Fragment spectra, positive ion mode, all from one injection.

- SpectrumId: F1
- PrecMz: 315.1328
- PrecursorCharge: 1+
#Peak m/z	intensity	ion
96.044	81	C5H6NO+
136.075	193	C8H10NO+
138.054	94	C7H8NO2+
148.075	70	C9H10NO+
150.091	116	C9H12NO+
174.091	112	C11H12NO+
178.086	62	C10H12NO2+
190.086	63	C11H12NO2+
227.117	83	C14H15N2O+
231.112	101	C13H15N2O2+
243.112	187	C14H15N2O2+
245.128	85	C14H17N2O2+
255.112	76
269.127	142	C16H17N2O2+
273.123	69
287.138	113	C16H19N2O3+
297.122	75	C17H17N2O3+
315.133	999	C17H19N2O4+ precursor
//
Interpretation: Likely formula C17H18N2O4 ([M+H]+, ion C17H19N2O4+). (p = 0.76). RT 12.5 min.

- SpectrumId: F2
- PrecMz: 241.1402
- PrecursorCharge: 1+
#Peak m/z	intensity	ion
55.054	551	C4H7+
57.069	173	C4H9+
67.054	532	C5H7+
69.069	289	C5H9+
79.054	246	C6H7+
81.069	550	C6H9+
83.085	337	C6H11+
91.053	168	C7H7+
93.069	395	C7H9+
95.085	999	C7H11+
107.085	347	C8H11+
121.100	305	C9H13+
123.080	301	C8H11O+
171.116	185
181.177	167
185.132	142
209.114	832	C10H18NaO3+
229.001	167
//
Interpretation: Likely formula C11H22O4 ([M+Na]+, ion C11H22NaO4+). (p = 0.74). RT 12.5 min.

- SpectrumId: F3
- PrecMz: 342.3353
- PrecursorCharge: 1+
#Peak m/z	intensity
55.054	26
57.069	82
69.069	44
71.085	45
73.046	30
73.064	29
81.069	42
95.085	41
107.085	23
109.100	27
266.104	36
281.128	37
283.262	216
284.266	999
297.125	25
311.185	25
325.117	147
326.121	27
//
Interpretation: Ion formula C21H44NO2+; adduct and structure open. Much of the strong signal is not assigned to this ion. RT 12.5 min.

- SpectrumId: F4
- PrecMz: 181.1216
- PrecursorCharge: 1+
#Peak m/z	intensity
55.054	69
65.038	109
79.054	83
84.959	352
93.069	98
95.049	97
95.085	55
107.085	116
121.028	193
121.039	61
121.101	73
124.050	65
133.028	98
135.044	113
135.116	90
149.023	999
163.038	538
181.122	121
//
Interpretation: Ion formula C11H17O2+; adduct and structure open. This scan alone may not settle the call. Much of the strong signal is not assigned to this ion. RT 12.5 min.

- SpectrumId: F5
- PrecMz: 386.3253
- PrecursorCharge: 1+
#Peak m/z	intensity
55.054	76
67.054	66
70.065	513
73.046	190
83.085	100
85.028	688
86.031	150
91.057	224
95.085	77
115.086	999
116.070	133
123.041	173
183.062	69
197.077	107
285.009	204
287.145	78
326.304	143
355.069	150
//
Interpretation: Best ion formula, uncertain: C22H44NO4+. Much of the strong signal is not assigned to this ion. RT 12.5 min.

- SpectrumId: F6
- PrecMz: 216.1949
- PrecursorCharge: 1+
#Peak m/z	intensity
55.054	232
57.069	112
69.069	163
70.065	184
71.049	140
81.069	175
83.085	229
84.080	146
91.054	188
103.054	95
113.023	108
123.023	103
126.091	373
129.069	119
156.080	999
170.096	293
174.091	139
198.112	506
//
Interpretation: Ion formula C12H26NO2+; adduct and structure open. This scan alone may not settle the call. RT 12.5 min.

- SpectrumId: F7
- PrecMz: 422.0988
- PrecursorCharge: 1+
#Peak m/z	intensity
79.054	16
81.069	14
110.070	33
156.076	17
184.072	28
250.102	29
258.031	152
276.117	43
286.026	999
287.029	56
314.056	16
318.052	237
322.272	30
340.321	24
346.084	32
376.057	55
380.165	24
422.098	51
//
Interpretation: Best structure, with high confidence: O-Des[2-aminoethyl]-O-carboxymethyl dehydroamlodipine, CCOC(=O)c1c(COCC(=O)O)nc(C)c(C(=O)OC)c1-c1ccccc1Cl (C20H20ClNO7, [M+H]+). RT 12.5 min.

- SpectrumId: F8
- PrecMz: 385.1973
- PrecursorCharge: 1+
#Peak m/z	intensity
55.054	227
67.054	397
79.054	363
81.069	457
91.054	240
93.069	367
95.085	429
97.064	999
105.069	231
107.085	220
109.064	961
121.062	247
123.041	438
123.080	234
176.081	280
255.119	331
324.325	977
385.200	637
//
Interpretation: By mass alone: 123.080 C8H11O+, 109.064 C7H9O+, 107.085 C8H11+, 105.069 C8H9+, 97.064 C6H9O+, 95.085 C7H11+, 93.069 C7H9+, 91.054 C7H7+, 81.069 C6H9+, 79.054 C6H7+, 67.054 C5H7+, 55.054 C4H7+. RT 12.5 min.

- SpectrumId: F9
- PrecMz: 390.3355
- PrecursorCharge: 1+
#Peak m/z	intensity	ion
55.054	217	C4H7+
67.054	561	C5H7+
69.069	309	C5H9+
79.054	427	C6H7+
81.069	483	C6H9+
91.053	563	C7H7+
93.069	410	C7H9+
95.085	352	C7H11+
99.043	983	C5H7O2+
105.069	386	C8H9+
107.085	200	C8H11+
117.069	214	C9H9+
119.085	537	C9H11+
131.085	284	C10H11+
133.100	231	C10H13+
157.100	187	C12H13+
331.262	286
390.336	999	C25H44NO2+ precursor
//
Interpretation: Likely the lipid FA 20:4 ester of choline (C25H44NO2, [M]+). (p = 0.72). RT 12.5 min.

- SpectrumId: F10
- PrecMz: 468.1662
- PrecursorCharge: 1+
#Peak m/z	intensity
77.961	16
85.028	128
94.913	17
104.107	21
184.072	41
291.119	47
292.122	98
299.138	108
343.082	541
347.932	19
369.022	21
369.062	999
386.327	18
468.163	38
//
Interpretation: Likely formula C21H27N5O4S ([M+Na]+, ion C21H27N5NaO4S+). RT 12.5 min.

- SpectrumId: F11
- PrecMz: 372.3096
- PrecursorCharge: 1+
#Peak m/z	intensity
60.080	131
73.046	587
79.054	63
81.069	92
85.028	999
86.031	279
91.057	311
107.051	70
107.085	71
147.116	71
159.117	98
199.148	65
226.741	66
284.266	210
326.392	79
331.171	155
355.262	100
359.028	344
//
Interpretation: Ion formula C21H42NO4+; adduct and structure open. Much of the strong signal is not assigned to this ion. RT 12.4 min.

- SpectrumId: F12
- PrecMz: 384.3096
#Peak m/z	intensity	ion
57.069	245	C4H9+
61.010	193
67.054	512	C5H7+
69.069	344	C5H9+
79.054	269	C6H7+
81.069	999	C6H9+
83.085	295	C6H11+
85.028	307	C4H5O2+
93.069	268	C7H9+
95.085	627	C7H11+
107.085	216	C8H11+
109.100	417	C8H13+
120.080	235
123.041	230
135.116	218	C10H15+
138.054	257
184.073	189
219.173	307
//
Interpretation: Best ion formula, uncertain: C22H42NO4+. (p = 0.80). RT 12.5 min.

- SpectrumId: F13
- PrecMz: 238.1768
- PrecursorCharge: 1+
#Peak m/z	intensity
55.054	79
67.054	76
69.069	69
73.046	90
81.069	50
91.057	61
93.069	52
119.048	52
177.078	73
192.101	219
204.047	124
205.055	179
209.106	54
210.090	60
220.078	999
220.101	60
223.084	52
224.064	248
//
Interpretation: Ion formula C12H25NNaO2+; adduct and structure open. Another ion of the same compound would help confirm this. Much of the strong signal is not assigned to this ion. RT 12.5 min.

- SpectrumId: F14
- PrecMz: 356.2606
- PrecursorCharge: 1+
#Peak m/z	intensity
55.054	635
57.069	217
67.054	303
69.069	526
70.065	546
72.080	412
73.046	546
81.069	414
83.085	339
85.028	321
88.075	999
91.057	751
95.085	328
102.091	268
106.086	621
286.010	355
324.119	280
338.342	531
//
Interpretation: Formula candidates: C20H38NO2S+ (80% of fragment height). Top candidate: [M+H]+ of C20H37NO2S. Assuming C20H38NO2S+: fragments: 106.086 C4H12NO2+, 102.091 C5H12NO+, 95.085 C7H11+, 91.057 C4H11S+, 88.075 C4H10NO+, 85.028 C4H5O2+, 83.085 C6H11+, 81.069 C6H9+, 72.080 C4H10N+, 70.065 C4H8N+, 69.069 C5H9+, 67.054 C5H7+, 57.069 C4H9+, 55.054 C4H7+. RT 12.5 min.

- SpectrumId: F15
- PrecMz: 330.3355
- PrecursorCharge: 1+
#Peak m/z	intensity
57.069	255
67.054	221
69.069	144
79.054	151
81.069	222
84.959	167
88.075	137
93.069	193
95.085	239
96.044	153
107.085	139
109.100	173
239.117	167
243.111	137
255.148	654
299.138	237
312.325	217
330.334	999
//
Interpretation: Ion formula C20H44NO2+; adduct and structure open. This scan alone may not settle the call. RT 12.5 min.

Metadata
Sample origin: Homo sapiens
Mass spectrometer: Orbitrap Fusion Lumos
Preparation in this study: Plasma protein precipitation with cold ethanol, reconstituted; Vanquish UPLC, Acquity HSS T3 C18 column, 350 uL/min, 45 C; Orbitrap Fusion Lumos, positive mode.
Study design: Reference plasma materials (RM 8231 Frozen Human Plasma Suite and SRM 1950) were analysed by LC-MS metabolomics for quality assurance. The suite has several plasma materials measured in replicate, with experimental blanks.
Material: plasma (NIST RM 8231 suite)
Group: suite 1 material C
Extract: cold ethanol protein precipitation
Method: C18 HSS T3, positive mode
Study: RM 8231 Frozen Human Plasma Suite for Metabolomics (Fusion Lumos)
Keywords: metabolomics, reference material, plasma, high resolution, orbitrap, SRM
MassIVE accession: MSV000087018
